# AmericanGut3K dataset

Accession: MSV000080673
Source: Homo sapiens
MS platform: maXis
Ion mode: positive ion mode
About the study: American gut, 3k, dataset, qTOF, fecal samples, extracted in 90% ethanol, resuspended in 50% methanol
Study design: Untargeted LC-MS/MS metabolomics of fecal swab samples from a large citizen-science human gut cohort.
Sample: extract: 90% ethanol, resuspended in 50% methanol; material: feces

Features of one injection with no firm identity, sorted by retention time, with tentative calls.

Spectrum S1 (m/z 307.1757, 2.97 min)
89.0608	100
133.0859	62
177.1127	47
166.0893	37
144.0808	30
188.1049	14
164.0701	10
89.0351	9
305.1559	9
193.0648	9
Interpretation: Fragments with one fitting formula: 144.0808 C10H10N+.

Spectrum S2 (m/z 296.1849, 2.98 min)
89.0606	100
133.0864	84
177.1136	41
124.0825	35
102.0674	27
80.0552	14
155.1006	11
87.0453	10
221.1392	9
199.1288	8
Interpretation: Tentative composition C16H26NO4+. This scan alone may not settle the call.

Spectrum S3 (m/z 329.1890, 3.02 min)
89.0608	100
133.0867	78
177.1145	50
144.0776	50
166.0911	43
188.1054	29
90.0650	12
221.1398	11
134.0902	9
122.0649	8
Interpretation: Unassigned.

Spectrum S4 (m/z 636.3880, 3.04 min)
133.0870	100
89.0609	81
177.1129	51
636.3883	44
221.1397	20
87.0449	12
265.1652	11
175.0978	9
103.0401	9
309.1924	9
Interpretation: Fragments with one fitting formula: 87.0449 C4H7O2+.

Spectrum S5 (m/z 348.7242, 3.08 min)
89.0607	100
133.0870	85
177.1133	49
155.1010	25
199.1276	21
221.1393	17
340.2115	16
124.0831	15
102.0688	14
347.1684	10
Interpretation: No annotation.

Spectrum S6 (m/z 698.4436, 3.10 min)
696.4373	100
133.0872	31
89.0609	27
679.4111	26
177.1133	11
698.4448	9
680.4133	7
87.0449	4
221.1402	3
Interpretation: Likely HO-PEG15-OH, OCCOCCOCCOCCOCCOCCOCCOCCOCCOCCOCCOCCOCCOCCOCCO (C30H62O16, [M+NH4]+). The selected precursor is its M+2 isotope peak.

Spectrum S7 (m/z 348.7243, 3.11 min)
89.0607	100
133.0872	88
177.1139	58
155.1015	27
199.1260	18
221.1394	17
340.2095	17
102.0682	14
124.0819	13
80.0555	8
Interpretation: Unassigned.

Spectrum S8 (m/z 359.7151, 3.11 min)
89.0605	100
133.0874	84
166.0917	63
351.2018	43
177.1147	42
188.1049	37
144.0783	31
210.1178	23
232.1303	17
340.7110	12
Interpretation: Fragments with one fitting formula: 89.0605 C4H9O2+. Commonly read as 89.0605 (polyethylene glycol unit), though other structures fit.

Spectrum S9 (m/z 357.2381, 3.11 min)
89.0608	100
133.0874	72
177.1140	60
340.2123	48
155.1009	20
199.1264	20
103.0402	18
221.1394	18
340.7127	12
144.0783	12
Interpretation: Mass differences fit NH3 to 340.2123.

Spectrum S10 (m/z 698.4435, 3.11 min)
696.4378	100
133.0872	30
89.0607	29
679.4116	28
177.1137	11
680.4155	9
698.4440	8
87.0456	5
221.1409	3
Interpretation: Tentatively HO-PEG15-OH, OCCOCCOCCOCCOCCOCCOCCOCCOCCOCCOCCOCCOCCOCCOCCO (C30H62O16, [M+NH4]+). The selected precursor is its M+2 isotope peak.

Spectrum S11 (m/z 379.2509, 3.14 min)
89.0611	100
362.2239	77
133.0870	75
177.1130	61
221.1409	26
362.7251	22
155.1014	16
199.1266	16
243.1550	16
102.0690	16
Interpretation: Mass differences fit NH3 to 362.2239.

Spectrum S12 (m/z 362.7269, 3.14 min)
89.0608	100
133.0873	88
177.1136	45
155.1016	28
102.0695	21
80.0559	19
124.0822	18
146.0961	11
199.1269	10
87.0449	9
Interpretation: Fragments with one fitting formula: 146.0961 C10H12N+, 87.0449 C4H7O2+.

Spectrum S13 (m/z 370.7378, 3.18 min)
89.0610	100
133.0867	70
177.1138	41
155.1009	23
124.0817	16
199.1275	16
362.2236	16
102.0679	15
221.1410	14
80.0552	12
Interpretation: Not annotated.

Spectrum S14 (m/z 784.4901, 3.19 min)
784.4903	100	C34H74NO18+ (precursor)
133.0874	31
89.0608	28
767.4666	14	C34H71O18+ (loss of NH3)
177.1135	11
768.4644	6
87.0453	5
131.0723	3
221.1413	2
175.0976	2
Interpretation: Tentative composition C34H74NO18+. This scan alone may not settle the call.

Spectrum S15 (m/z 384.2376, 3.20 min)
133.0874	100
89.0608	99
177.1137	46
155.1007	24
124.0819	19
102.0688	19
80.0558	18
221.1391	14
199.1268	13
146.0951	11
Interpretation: Tentative composition C20H34NO6+. This scan alone may not settle the call.

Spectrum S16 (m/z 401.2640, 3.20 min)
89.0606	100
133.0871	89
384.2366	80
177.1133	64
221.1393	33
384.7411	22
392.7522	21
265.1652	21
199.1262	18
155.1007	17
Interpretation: Tentative composition C20H37N2O6+. This scan alone may not settle the call.

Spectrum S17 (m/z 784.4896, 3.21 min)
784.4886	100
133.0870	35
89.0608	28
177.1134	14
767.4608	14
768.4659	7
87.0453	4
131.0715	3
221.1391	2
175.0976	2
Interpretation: Tentative composition C34H74NO18+. This scan alone may not settle the call.

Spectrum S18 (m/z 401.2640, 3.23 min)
89.0608	100
133.0864	87
384.2375	77	C20H34NO6+ (loss of NH3)
177.1129	52
221.1403	42	C13H19NO2+•
384.7390	25
392.7505	24
199.1265	22
155.0997	17
395.2274	17
Interpretation: Tentative composition C20H37N2O6+. This scan alone may not settle the call.

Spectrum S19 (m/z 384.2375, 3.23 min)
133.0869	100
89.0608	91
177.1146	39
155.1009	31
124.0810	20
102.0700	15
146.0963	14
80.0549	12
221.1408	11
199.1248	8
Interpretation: Tentative composition C20H34NO6+. This scan alone may not settle the call.

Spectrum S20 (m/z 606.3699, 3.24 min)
606.3688	100	C26H56NO14+ (precursor)
589.3431	36	C26H53O14+ (loss of NH3)
87.0452	32
133.0882	19
89.0599	10	C4H9O2+
219.1268	8
177.1140	8
590.3384	8	C25H52NO14+ (loss of CH4)
591.3489	5
88.0482	3
Interpretation: The ion is C26H56NO14+. This scan alone may not settle the call.
Ranked candidates: NOCCOCCOCCOCCOCCOCCOCCOCCOCCOCCOCCOCCOCCO as [M+H]+ 12% | CC(=O)OCCOCCOCCOCCOCCOCCOCCOCCOCCOCCOCCOCCO as [M+NH4]+ (in silico) 4% | COC(=O)CCOCCOCCOCCOCCOCCOCCOCCOCCOCCOCCOCCO as [M+NH4]+ 4% | not listed 80%

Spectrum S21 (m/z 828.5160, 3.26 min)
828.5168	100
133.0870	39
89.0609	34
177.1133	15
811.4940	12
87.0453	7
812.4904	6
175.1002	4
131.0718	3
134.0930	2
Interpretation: Tentative composition C36H78NO19+. This scan alone may not settle the call.

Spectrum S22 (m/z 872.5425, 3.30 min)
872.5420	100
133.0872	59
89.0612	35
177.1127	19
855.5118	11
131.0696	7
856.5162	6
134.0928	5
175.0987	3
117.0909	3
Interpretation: Tentative composition C38H82NO20+. This scan alone may not settle the call.

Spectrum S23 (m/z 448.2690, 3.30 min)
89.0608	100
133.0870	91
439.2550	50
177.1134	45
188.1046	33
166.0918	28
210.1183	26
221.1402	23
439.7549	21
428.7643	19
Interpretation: No confident match or formula.

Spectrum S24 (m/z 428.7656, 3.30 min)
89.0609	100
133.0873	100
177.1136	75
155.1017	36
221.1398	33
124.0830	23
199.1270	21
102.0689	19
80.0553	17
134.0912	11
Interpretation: Unassigned.

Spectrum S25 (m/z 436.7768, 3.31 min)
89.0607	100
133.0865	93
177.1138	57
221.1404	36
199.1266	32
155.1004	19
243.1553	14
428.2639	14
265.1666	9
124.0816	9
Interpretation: Not annotated.

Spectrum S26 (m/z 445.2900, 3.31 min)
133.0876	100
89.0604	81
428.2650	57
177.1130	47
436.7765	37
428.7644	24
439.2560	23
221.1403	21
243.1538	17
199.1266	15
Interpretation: Fragments with one fitting formula: 89.0604 C4H9O2+. Commonly read as 89.0604 (polyethylene glycol unit), though other structures fit.

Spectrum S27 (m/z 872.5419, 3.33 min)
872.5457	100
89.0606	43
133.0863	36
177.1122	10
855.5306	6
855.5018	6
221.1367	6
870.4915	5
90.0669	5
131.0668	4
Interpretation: Tentative composition C38H82NO20+.

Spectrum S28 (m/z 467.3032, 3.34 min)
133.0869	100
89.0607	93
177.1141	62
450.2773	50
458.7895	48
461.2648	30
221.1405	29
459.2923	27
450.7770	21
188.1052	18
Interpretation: Tentative composition C26H43O7+. This scan alone may not settle the call.

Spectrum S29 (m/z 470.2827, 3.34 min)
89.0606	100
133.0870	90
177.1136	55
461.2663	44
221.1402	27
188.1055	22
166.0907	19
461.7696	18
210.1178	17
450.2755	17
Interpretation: Mass differences fit HF to 450.2755.

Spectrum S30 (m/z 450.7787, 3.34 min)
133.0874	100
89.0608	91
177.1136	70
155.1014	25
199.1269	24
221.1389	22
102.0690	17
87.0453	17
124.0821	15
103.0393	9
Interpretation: Fragments with one fitting formula: 103.0393 C4H7O3+.

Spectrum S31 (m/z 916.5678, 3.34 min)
916.5685	100	C40H86NO21+ (precursor)
133.0864	34
89.0603	33	C4H9O2+
177.1126	10
87.0452	8
221.1384	6	C10H21O5+
131.0728	6
899.5377	6	C40H83O21+ (loss of NH3)
117.0930	4
134.0930	3
Interpretation: Likely OCCOCCOCCOCCOCCOCCOCCOCCOCCOCCOCCOCCOCCOCCOCCOCCOCCOCCOCCOCCO (C40H82O21, [M+NH4]+). Class: Organooxygen compounds.
Ranked candidates for C40H82O21 [M+NH4]+: OCCOCCOCCOCCOCCOCCOCCOCCOCCOCCOCCOCCOCCOCCOCCOCCOCCOCCOCCOCCO 73% | not listed 27%

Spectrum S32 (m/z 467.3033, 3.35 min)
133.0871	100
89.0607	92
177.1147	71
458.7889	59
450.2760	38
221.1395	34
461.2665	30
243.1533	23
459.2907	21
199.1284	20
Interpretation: Tentative composition C26H43O7+. This scan alone may not settle the call. Much of the strong signal is not assigned to this ion.

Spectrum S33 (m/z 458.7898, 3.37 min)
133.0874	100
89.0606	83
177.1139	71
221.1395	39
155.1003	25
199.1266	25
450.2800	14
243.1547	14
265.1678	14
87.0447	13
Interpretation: Fragments with one fitting formula: 87.0447 C4H7O2+.

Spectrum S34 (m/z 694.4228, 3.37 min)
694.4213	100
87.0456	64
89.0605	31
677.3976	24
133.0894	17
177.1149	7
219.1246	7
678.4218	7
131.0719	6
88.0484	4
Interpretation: Tentative composition C30H64NO16+.
